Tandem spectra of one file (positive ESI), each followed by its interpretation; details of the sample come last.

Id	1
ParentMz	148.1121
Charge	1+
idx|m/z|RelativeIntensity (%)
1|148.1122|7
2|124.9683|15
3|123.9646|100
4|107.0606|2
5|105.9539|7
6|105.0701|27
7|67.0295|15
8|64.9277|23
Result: Ion formula probably C10H14N+. This spectrum alone may not be enough to confirm it. Much of the strong signal is not assigned to this ion. It comes off at 450 s.

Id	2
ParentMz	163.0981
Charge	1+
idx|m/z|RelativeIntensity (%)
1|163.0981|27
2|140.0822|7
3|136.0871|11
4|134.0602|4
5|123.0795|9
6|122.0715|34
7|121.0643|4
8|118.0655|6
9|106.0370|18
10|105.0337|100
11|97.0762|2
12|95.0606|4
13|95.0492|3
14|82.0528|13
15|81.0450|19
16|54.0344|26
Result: Ion formula C8H11N4+; adduct and structure open. It comes off at 450 s.

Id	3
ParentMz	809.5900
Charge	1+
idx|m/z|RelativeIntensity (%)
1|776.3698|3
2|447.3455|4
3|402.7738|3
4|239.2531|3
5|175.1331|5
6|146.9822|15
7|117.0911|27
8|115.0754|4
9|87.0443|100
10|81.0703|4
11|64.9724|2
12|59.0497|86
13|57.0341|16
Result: Small ions: 87.0443 C4H7O2+, 59.0497 C3H7O+, 57.0341 C3H5O+. No confident formula. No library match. It comes off at 451 s.

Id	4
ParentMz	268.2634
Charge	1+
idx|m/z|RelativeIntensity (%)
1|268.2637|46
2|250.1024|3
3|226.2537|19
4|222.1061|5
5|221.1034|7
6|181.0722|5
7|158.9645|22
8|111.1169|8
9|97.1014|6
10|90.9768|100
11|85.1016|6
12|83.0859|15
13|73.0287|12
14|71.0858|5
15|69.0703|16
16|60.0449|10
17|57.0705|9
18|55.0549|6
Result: Ion formula probably C17H34NO+. A better scan would help confirm this. Much of the strong signal is not assigned to this ion. It comes off at 452 s.

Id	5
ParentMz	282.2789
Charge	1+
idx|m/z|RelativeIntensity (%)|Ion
1|282.2785|46|precursor
2|242.2845|100|
3|240.2685|18|C16H34N+ loss of C2H2O
4|224.0297|3|
5|214.0095|2|
6|111.1168|7|C8H15+
7|97.1013|12|C7H13+
8|89.0599|5|
9|85.1014|15|C6H13+
10|83.0858|14|C6H11+
11|71.0860|24|C5H11+
12|69.0703|15|C5H9+
13|64.9780|2|
14|60.0449|12|C2H6NO+
15|57.0704|26|C4H9+
16|55.0549|5|C4H7+
Result: Ion formula probably C18H36NO+. It comes off at 453 s.
Possible structures for C18H37NO2 [M+H-H2O]+ (probability): 13% N-[(2S,3R)-3-hydroxyhexadecan-2-yl]acetamide, CCCCCCCCCCCCCC(O)C(C)NC(C)=O | 5% N-(16-hydroxyhexadecyl)acetamide, CC(=O)NCCCCCCCCCCCCCCCCO | 3% N-(1-hydroxyhexadecan-2-yl)acetamide, CCCCCCCCCCCCCCC(CO)NC(C)=O | 79% other

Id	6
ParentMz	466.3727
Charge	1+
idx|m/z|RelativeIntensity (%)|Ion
1|447.3512|8|
2|421.3545|28|C23H49O6+ loss of CH3NO
3|239.1493|92|C10H23O6+
4|224.0302|14|
5|177.1133|8|
6|151.0975|5|C6H15O4+
7|133.0860|81|
8|117.0446|6|
9|90.9769|7|
10|89.0600|100|
11|85.1014|29|C6H13+
12|73.0289|56|C3H5O2+
13|71.0860|47|C5H11+
14|64.9779|10|
15|57.0706|37|C4H9+
Result: C24H52NO7+; most likely C24H48O7 as [M+NH4]+. No structure assigned. Class: Carboxylic acids and derivatives. A better scan would help confirm this. It comes off at 454 s.
Possible structures for C24H48O7 [M+NH4]+ (probability): 5% CCCCCCCCCCCCCC(=O)OCCOCCOCCOCCOCCO | 5% CCCCCCCCCCCCCOCCOCCOCCOCCOCCOC=O (in silico) | 3% CCCCCCCCCCCCOCCOCCOCCOCCOCCOC(C)=O | 87% other

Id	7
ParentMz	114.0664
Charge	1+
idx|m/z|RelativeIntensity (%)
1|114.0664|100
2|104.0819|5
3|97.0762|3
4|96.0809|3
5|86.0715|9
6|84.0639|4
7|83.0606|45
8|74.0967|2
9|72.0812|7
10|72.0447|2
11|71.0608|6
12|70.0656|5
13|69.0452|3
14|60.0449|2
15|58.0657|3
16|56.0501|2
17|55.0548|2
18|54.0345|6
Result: C4H8N3O+; most likely C4H7N3O as [M+H]+. No structure assigned. It comes off at 454 s.

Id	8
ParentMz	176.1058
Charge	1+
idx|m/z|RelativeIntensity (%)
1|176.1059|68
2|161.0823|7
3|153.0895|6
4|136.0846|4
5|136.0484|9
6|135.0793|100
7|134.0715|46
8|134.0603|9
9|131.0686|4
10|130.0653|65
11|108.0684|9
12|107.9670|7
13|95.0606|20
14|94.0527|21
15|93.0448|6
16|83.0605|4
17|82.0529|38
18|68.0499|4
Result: Small ions: 130.0653 C9H8N+. Commonly read as 130.0653 (indole methylene), though other structures fit. No confident formula. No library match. It comes off at 455 s.

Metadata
Sample origin: Homo sapiens
Mass spectrometer: Q Exactive
Method: C18 positive ESI, Q Exactive
Material: urine
Clinical group: healthy
Extract: methanol
Project: Amerindians UrbanizationGradient
Tags: feces, urine, skin, urban
Accession: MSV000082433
